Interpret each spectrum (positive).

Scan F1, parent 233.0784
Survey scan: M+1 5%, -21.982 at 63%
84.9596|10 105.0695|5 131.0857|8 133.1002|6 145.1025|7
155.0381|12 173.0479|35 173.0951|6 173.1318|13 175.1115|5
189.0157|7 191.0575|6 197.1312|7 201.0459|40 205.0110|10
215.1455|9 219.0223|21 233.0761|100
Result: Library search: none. No confident formula. By mass alone: 131.0857 C10H11+, 105.0695 C8H9+. Elutes at 9.1 min. Energy setting: 32.

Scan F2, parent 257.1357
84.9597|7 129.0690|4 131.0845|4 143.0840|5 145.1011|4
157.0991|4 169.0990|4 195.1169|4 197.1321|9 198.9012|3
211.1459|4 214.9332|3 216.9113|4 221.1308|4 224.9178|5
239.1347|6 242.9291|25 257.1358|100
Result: Reads as inorganic or metal-containing ion. This scan alone may not settle the call. The spectrum may be mixed. Elutes at 9.1 min. Energy setting: 32.

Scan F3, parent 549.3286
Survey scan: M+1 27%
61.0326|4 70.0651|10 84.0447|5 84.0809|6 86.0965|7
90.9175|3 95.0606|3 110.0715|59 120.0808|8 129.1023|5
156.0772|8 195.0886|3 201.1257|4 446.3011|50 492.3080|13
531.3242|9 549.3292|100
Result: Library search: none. Candidate ion formulas, none certain: C28H45N4O7+, score 0.50. By mass alone: 156.0772 C6H10N3O2+, 129.1023 C6H13N2O+, 120.0808 C8H10N+, 110.0715 C5H8N3+, 86.0965 C5H12N+, 84.0809 C5H10N+, 84.0447 C4H6NO+, 70.0651 C4H8N+. Elutes at 9.1 min. Energy setting: 32.

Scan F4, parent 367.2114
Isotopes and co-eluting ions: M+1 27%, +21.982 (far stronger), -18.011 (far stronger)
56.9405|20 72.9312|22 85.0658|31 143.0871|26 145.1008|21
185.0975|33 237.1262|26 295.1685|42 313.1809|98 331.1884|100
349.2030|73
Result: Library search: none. No confident formula. Precursor loses 3 H2O to 313.1809. By mass alone: 145.1008 C11H13+. Elutes at 9.1 min. Energy setting: 32.

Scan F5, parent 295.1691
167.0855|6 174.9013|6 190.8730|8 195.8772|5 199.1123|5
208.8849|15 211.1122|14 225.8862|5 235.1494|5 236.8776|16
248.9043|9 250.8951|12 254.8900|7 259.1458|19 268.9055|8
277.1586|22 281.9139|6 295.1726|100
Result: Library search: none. No confident formula. Precursor loses H2O to 277.1586. The spectrum may be mixed. Elutes at 9.1 min. Energy setting: 32.

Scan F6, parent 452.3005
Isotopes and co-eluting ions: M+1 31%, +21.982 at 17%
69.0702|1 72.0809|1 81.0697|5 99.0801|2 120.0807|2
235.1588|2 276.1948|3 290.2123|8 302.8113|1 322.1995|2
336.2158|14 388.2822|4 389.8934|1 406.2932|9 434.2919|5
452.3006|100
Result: The ion is C25H42NO6+. Elutes at 9.1 min. Energy setting: 32.

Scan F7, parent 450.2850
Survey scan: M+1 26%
50.0283|3 50.0343|1 81.0702|2(C6H9+) 148.1124|1(C10H14N+) 162.1277|4(C11H16N+)
194.1175|3(C11H16NO2+) 195.1243|2 207.1264|2(C12H17NO2+•) 208.1332|9(C12H18NO2+) 234.1491|1(C14H20NO2+)
274.1795|2(C17H24NO2+) 288.1979|3 320.1859|2(C18H26NO4+) 334.2002|9 386.2705|2(C24H36NO3+)
404.2790|6(C24H38NO4+) 432.2723|5 450.2854|100(precursor)
Result: The ion is C25H40NO6+. Elutes at 9.1 min. Energy setting: 32.

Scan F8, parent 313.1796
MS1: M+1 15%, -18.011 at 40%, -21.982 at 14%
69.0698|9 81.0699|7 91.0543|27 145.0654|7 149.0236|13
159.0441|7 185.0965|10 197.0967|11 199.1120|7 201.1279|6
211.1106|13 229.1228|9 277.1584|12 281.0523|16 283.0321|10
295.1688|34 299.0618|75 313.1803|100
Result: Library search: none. No confident formula. Precursor loses H2O to 295.1688, 2 H2O to 277.1584. By mass alone: 91.0543 C7H7+, 81.0699 C6H9+, 69.0698 C5H9+. Elutes at 9.1 min. Energy setting: 32.

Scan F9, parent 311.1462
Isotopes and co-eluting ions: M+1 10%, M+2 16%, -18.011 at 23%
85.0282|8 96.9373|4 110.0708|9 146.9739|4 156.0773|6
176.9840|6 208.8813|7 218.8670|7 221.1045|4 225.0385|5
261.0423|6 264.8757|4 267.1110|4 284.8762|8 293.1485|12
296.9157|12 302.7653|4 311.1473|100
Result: Possibly a dimer of the ion at 156.0773. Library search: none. No confident formula. By mass alone: 156.0773 C6H10N3O2+, 110.0708 C5H8N3+, 85.0282 C4H5O2+. Elutes at 9.1 min. Energy setting: 32.

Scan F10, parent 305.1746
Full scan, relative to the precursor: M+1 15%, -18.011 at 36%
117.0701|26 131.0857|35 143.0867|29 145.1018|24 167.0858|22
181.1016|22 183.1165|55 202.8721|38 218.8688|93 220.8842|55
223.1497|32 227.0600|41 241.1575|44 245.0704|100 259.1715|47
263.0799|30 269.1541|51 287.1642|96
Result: The ion is C18H25O4+. This scan alone may not settle the call. Elutes at 9.1 min. Energy setting: 32.

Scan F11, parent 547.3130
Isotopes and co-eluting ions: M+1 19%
70.0656|1 83.0604|3 93.0450|3 110.0715|60(C5H8N3+) 167.0900|1
195.0878|2 213.1001|3 222.1621|4 302.8016|2 426.2716|7
444.1427|2 444.1790|1 444.2856|73(C25H38N3O4+) 511.2853|2 529.3213|6
547.3143|100(precursor)
Result: The ion is C28H43N4O7+. This scan alone may not settle the call. Elutes at 9.1 min. Energy setting: 32.

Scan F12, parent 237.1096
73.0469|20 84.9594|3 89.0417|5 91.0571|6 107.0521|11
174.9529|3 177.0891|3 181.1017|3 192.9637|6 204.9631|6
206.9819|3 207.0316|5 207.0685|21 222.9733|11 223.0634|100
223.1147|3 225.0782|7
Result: Reads as siloxane background ion. The spectrum may be mixed. Elutes at 9.1 min. Energy setting: 32.

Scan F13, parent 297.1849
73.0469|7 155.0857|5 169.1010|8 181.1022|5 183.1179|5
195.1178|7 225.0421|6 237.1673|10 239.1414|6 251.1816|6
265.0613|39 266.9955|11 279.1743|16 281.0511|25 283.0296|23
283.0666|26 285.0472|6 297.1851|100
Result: Ion formula probably C20H25O2+. The spectrum may be mixed. Elutes at 9.1 min. Energy setting: 32.

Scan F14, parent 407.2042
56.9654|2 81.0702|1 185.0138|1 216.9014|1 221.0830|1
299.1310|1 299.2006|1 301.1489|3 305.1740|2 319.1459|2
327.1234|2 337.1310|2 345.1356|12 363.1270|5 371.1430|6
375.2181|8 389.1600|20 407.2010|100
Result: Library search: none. No confident formula. By mass alone: 81.0702 C6H9+. The spectrum may be mixed. Elutes at 9.1 min. Energy setting: 32.

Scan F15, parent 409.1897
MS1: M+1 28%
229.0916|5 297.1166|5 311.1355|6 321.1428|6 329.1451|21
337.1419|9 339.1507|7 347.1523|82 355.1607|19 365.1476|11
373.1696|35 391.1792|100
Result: Reads as metal adduct ion. Elutes at 9.1 min. Energy setting: 32.

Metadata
MS platform: Thermo Q Exactive HF-X Orbitrap
Run details: run type: pooled QC; chromatography: Reversed phase; Acquity UPLC HSS T3 C18 (100 x 2.1mm, 1.8um); material: Seminal plasma
Study: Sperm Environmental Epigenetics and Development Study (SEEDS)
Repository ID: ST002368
